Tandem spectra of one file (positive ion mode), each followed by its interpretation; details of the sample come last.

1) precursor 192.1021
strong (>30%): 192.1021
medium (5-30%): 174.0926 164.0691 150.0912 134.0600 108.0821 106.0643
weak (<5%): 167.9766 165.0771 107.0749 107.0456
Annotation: Tentative composition C11H14NO2+. The call may need more than this one scan. (p = 0.80). tR 148 s.
Peaks: 106.0643 C7H8N+ (C4H6O2 lost); 134.0600 C8H8NO+ (C3H6O lost); 150.0912 C9H12NO+ (C2H2O lost); 192.1021 C11H14NO2+ precursor

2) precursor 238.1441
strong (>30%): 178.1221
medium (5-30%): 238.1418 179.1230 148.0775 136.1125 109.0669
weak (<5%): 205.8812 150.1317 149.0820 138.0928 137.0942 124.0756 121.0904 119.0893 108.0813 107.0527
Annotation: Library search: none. Ranked ion formulas (unconfirmed): C13H20NO3+ 0.50. Neutral losses: C2H4O2 to 178.1221. Small ions: 136.1125 C9H14N+. tR 273 s.

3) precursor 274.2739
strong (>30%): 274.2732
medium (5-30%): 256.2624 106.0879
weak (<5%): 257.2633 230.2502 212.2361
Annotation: Likely formula C16H35NO2 ([M+H]+, ion C16H36NO2+). (p = 0.72). tR 284 s.
Peaks: 256.2624 C16H34NO+ (H2O lost); 274.2732 C16H36NO2+ precursor
Chance of each structure: Palmitic acid, CCCCCCCCCCCCCCCC(=O)O as [M+NH4]+, p=0.10; Lauryldiethanolamine, CCCCCCCCCCCCN(CCO)CCO as [M+H]+, p=0.05; other, p=0.85

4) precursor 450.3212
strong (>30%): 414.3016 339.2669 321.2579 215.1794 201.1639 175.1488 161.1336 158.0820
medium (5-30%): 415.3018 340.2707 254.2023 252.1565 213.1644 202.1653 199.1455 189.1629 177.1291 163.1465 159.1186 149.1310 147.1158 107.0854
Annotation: Likely Glycoursodeoxycholic acid, CC(CCC(=O)NCC(=O)O)C1CCC2C3C(O)CC4CC(O)CCC4(C)C3CCC12C (C26H43NO5, [M+H]+). Class: Steroids and steroid derivatives. (p = 0.82). tR 299 s.
Peaks: 107.0854 C8H11+; 147.1158 C11H15+; 158.0820 C7H12NO3+; 175.1488 C13H19+; 189.1629 C14H21+; 201.1639 C15H21+; 213.1644 C16H21+; 215.1794 C16H23+; 254.2023 C19H26+•; 321.2579 C24H33+; 339.2669 C24H35O+; 414.3016 C26H40NO3+ (2 H2O lost)
Chance of each structure for C26H43NO5 [M+H]+: Glycoursodeoxycholic acid, CC(CCC(=O)NCC(=O)O)C1CCC2C3C(O)CC4CC(O)CCC4(C)C3CCC12C, p=0.82; glycodeoxycholic acid, CC(CCC(=O)NCC(=O)O)C1CCC2C3CCC4CC(O)CCC4(C)C3CC(O)C12C, p=0.03; other, p=0.15

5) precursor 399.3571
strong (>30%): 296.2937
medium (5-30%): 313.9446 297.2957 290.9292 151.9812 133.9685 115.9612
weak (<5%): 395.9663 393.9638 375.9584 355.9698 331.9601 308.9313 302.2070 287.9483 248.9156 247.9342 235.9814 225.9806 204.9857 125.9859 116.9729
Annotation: Likely formula C23H46N2O3 ([M+H]+, ion C23H47N2O3+). A better scan would help confirm this. (p = 0.80). tR 349 s.
Peaks: 296.2937 C19H38NO+
Chance of each structure for C23H46N2O3 [M+H]+: pendecamaine, CCCCCCCCCCCCCCCC(=O)NCCC[N+](C)(C)CC(=O)[O-], p=0.33; other, p=0.67

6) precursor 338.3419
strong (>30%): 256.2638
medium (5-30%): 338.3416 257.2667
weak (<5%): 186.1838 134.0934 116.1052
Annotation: Likely formula C22H43NO ([M+H]+, ion C22H44NO+). A better scan would help confirm this. (p = 0.90). tR 484 s.
Peaks: 256.2638 C16H34NO+ (C6H10 lost); 338.3416 C22H44NO+ precursor

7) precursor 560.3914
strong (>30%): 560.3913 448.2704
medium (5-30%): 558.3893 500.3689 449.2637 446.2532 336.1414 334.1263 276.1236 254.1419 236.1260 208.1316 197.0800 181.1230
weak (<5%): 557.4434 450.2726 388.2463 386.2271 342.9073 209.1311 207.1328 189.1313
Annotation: Likely formula C31H55NO6 ([M+Na]+, ion C31H55NNaO6+). A better scan would help confirm this. (p = 0.78). tR 486 s.
Peaks: 181.1230 C11H17O2+; 197.0800 C10H13O4+; 208.1316 C10H19NNaO2+; 236.1260 C11H19NNaO3+; 276.1236 C15H18NO4+; 334.1263 C15H21NNaO6+; 336.1414 C15H23NNaO6+; 388.2463 C21H35NNaO4+; 500.3689 C29H51NNaO4+ (C2H4O2 lost)

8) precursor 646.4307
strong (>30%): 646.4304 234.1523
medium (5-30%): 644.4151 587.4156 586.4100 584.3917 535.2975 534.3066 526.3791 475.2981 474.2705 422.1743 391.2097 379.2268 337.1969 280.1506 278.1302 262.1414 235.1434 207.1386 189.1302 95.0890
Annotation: Tentative composition C35H61NNaO8+. A better scan would help confirm this. tR 486 s.

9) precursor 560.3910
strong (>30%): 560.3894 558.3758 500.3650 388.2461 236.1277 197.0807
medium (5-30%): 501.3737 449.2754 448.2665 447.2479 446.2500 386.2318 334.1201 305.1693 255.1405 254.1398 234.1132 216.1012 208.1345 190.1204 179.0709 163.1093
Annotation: Likely formula C31H55NO6 ([M+Na]+, ion C31H55NNaO6+). (p = 0.81). tR 488 s.
Peaks: 163.1093 C9H16NaO+; 179.0709 C10H11O3+; 190.1204 C10H17NNaO+; 197.0807 C10H13O4+; 216.1012 C13H14NO2+; 234.1132 C13H16NO3+; 236.1277 C13H18NO3+; 388.2461 C21H35NNaO4+; 446.2500 C23H37NNaO6+; 448.2665 C23H39NNaO6+; 449.2754 C23H40NNaO6+•; 560.3894 C31H55NNaO6+ precursor

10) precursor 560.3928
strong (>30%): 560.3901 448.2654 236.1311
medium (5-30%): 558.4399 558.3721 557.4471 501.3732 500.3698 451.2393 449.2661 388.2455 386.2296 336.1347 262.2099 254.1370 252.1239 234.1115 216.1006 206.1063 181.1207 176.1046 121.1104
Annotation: Likely formula C31H55NO6 ([M+Na]+, ion C31H55NNaO6+). A better scan would help confirm this. (p = 0.78). tR 492 s.
Peaks: 176.1046 C9H15NNaO+; 181.1207 C9H18NaO2+; 234.1115 C13H16NO3+; 252.1239 C13H18NO4+; 254.1370 C11H21NNaO4+; 386.2296 C21H33NNaO4+; 388.2455 C21H35NNaO4+; 448.2654 C23H39NNaO6+; 500.3698 C29H51NNaO4+ (C2H4O2 lost); 560.3901 C31H55NNaO6+ precursor

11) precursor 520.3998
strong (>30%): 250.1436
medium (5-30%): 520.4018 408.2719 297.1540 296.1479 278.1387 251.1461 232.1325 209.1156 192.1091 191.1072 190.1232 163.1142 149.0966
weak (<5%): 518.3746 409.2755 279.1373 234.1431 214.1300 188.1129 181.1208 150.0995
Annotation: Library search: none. Ranked ion formulas (unconfirmed): C31H54NO5+ 0.79. If C31H54NO5+: peaks explained: 296.1479 C15H22NO5+, 279.1373 C19H19O2+, 278.1387 C15H20NO4+, 250.1436 C14H20NO3+, 232.1325 C14H18NO2+, 191.1072 C12H15O2+, 190.1232 C12H16NO+, 149.0966 C10H13O+. tR 509 s.

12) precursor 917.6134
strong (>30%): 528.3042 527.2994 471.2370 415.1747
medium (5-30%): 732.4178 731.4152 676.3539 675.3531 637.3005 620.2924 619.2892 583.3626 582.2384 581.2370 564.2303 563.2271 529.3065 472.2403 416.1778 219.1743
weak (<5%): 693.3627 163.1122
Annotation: [M+H]+ of C56H84O10; best candidate, uncertain: CC(C)(C)c1cc(CCC(=O)OCC(CO)(COC(=O)CCc2cc(C(C)(C)C)c(O)c(C(C)(C)C)c2)COC(=O)CCc2cc(C(C)(C)C)c(O)c(C(C)(C)C)c2)cc(C(C)(C)C)c1O. A better scan would help confirm this. (p = 0.68). tR 516 s.
Peaks: 163.1122 C11H15O+; 219.1743 C15H23O+; 415.1747 C23H27O7+; 471.2370 C27H35O7+; 527.2994 C31H43O7+; 563.2271 C32H35O9+; 581.2370 C32H37O10+; 583.3626 C35H51O7+; 619.2892 C36H43O9+; 637.3005 C36H45O10+; 675.3531 C40H51O9+; 693.3627 C40H53O10+; 731.4152 C44H59O9+
Chance of each structure for C56H84O10 [M+H]+: CC(C)(C)c1cc(CCC(=O)OCC(CO)(COC(=O)CCc2cc(C(C)(C)C)c(O)c(C(C)(C)C)c2)COC(=O)CCc2cc(C(C)(C)C)c(O)c(C(C)(C)C)c2)cc(C(C)(C)C)c1O, p=0.68; other, p=0.32

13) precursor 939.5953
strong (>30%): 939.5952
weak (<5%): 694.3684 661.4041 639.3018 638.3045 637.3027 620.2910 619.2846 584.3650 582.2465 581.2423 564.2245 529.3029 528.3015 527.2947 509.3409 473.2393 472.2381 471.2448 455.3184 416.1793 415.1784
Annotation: Tentative composition C56H84NaO10+. This ion alone may not settle the call. tR 517 s.

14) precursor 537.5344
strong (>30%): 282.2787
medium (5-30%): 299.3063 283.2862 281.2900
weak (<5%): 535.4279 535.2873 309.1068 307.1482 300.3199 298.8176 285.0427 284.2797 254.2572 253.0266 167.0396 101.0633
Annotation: Tentatively N-[2-(hexadecanoylamino)ethyl]hexadecanamide, CCCCCCCCCCCCCCCC(=O)NCCNC(=O)CCCCCCCCCCCCCCC or a related isomer (C34H68N2O2, [M+H]+). Class: Fatty Acyls. A better scan would help confirm this. (p = 0.67). tR 549 s.
Peaks: 282.2787 C18H36NO+; 299.3063 C18H39N2O+
Chance of each structure for C34H68N2O2 [M+H]+: N-[2-(hexadecanoylamino)ethyl]hexadecanamide, CCCCCCCCCCCCCCCC(=O)NCCNC(=O)CCCCCCCCCCCCCCC, p=0.67; 2-hexyl-N-[2-(2-hexyldecanoylamino)ethyl]decanamide, CCCCCCCCC(CCCCCC)C(=O)NCCNC(=O)C(CCCCCC)CCCCCCCC, p=0.04; other, p=0.29

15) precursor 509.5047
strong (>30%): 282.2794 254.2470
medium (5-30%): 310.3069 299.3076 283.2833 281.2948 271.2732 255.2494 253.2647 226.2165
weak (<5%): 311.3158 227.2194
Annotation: Tentatively N-[2-(tetradecanoylamino)ethyl]hexadecanamide, CCCCCCCCCCCCCCCC(=O)NCCNC(=O)CCCCCCCCCCCCC or a related isomer (C32H64N2O2, [M+H]+). Class: Fatty Acyls. (p = 0.50). tR 553 s.
Peaks: 226.2165 C14H28NO+; 253.2647 C16H33N2+; 254.2470 C16H32NO+; 271.2732 C16H35N2O+; 281.2948 C18H37N2+; 282.2794 C18H36NO+
Chance of each structure for C32H64N2O2 [M+H]+: N-[2-(tetradecanoylamino)ethyl]hexadecanamide, CCCCCCCCCCCCCCCC(=O)NCCNC(=O)CCCCCCCCCCCCC, p=0.50; other, p=0.50

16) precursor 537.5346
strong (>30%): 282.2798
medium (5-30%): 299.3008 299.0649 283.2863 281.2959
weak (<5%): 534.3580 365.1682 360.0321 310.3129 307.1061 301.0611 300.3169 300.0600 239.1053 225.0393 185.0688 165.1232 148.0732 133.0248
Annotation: Tentatively N-[2-(hexadecanoylamino)ethyl]hexadecanamide, CCCCCCCCCCCCCCCC(=O)NCCNC(=O)CCCCCCCCCCCCCCC or a related isomer (C34H68N2O2, [M+H]+). Class: Fatty Acyls. A better scan would help confirm this. (p = 0.62). tR 554 s.
Peaks: 281.2959 C18H37N2+; 282.2798 C18H36NO+
Chance of each structure for C34H68N2O2 [M+H]+: N-[2-(hexadecanoylamino)ethyl]hexadecanamide, CCCCCCCCCCCCCCCC(=O)NCCNC(=O)CCCCCCCCCCCCCCC, p=0.62; other, p=0.38

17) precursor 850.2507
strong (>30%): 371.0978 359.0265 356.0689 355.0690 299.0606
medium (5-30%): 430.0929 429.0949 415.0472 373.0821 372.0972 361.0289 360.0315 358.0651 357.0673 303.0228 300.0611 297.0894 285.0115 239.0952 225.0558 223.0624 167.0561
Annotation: Likely siloxane background ion. (p = 0.95). tR 556 s.

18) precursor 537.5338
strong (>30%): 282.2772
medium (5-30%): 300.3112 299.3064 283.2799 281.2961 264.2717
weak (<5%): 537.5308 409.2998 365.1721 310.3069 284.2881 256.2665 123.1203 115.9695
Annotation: Tentative composition C34H69N2O2+. A better scan would help confirm this. tR 558 s.

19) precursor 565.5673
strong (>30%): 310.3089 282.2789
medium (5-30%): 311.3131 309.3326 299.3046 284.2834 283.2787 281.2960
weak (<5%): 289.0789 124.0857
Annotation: [M+H]+ of C36H72N2O2; probably N-[2-(hexadecanoylamino)ethyl]octadecanamide, CCCCCCCCCCCCCCCCCC(=O)NCCNC(=O)CCCCCCCCCCCCCCC or a near isomer. tR 559 s.

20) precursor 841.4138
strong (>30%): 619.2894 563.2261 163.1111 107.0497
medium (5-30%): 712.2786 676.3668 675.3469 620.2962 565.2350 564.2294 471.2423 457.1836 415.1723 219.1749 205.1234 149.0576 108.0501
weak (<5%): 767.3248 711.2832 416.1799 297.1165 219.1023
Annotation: [M+H]+ of C49H60O12; best candidate, uncertain: CC(C)(C)c1cc(CCC(=O)OCC(COC(=O)CCc2ccc(O)cc2)(COC(=O)CCc2ccc(O)cc2)COC(=O)CCc2ccc(O)cc2)cc(C(C)(C)C)c1O. Class: Carboxylic acids and derivatives. (p = 0.64). tR 567 s.
Peaks: 107.0497 C7H7O+; 163.1111 C11H15O+; 219.1023 C13H15O3+; 219.1749 C15H23O+; 457.1836 C25H29O8+; 471.2423 C20H39O12+; 563.2261 C32H35O9+; 619.2894 C36H43O9+; 620.2962 C36H44O9+•; 675.3469 C47H47O4+
Chance of each structure for C49H60O12 [M+H]+: CC(C)(C)c1cc(CCC(=O)OCC(COC(=O)CCc2ccc(O)cc2)(COC(=O)CCc2ccc(O)cc2)COC(=O)CCc2ccc(O)cc2)cc(C(C)(C)C)c1O, p=0.64; other, p=0.36

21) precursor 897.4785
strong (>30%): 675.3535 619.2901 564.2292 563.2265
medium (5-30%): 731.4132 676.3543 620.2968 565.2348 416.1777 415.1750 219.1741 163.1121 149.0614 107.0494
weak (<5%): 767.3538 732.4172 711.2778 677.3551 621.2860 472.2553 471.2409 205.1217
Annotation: Tentative composition C53H69O12+. (p = 0.57). tR 568 s.
Peaks: 107.0494 C7H7O+; 163.1121 C11H15O+; 205.1217 C13H17O2+; 219.1741 C15H23O+; 415.1750 C23H27O7+; 563.2265 C32H35O9+; 619.2901 C36H43O9+; 620.2968 C36H44O9+•; 675.3535 C40H51O9+; 711.2778 C41H43O11+; 731.4132 C44H59O9+
Chance of each structure for C53H68O12 [M+H]+: CC(C)(C)c1cc(CCC(=O)OCC(COC(=O)CCc2ccc(O)cc2)(COC(=O)CCc2ccc(O)cc2)COC(=O)CCc2cc(C(C)(C)C)c(O)c(C(C)(C)C)c2)ccc1O (in silico), p=0.14; other, p=0.86

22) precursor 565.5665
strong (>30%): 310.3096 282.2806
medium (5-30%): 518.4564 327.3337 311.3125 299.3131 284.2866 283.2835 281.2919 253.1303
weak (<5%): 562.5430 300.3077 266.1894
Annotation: The ion is C36H73N2O2+. A better scan would help confirm this. tR 570 s.

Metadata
MS platform: maXis
Sample metadata: method: positive ESI, C18, maXis qTOF; run type: blank
Data set: BileAcid - AnimalExtracts 88 positive
Keywords: bile acid, animal extract
